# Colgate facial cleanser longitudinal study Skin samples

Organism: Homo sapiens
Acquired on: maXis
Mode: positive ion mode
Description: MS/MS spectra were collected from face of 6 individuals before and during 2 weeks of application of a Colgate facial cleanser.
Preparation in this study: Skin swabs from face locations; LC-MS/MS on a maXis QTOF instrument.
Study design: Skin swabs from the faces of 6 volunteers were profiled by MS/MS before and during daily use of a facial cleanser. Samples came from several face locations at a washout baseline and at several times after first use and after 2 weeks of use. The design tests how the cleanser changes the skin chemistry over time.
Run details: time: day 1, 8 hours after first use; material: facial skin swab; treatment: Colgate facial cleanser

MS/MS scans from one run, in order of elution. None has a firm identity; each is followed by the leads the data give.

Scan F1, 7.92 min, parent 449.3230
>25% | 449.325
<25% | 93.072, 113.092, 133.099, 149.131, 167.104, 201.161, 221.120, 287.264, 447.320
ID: Best ion formula, uncertain: C27H45O5+. A better scan would help confirm this.

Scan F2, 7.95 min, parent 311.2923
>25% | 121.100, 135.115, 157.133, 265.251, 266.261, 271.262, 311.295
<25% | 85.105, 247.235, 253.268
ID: Best ion formula, uncertain: C20H39O2+. A better scan would help confirm this.

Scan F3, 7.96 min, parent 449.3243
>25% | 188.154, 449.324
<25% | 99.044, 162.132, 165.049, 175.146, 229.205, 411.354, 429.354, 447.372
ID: Best ion formula, uncertain: C27H45O5+. A better scan would help confirm this.

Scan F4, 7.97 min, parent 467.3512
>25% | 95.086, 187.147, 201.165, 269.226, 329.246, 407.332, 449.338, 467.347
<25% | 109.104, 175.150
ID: Ion formula C31H47O3+; adduct and structure open.

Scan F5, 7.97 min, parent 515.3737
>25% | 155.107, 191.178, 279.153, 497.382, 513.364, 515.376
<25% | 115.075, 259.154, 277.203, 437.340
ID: Best ion formula, uncertain: C32H51O5+. A better scan would help confirm this.

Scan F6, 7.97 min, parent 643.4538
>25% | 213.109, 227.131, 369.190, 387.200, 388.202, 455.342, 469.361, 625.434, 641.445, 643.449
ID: Unassigned.

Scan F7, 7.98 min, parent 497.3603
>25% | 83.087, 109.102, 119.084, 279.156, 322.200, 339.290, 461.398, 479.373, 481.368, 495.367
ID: Ion formula C30H50NaO4+; adduct and structure open. A better scan would help confirm this.

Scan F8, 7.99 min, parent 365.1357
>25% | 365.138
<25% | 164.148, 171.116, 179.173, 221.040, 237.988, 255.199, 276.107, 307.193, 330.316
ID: Best ion formula, uncertain: C20H22NaO5+. A better scan would help confirm this.
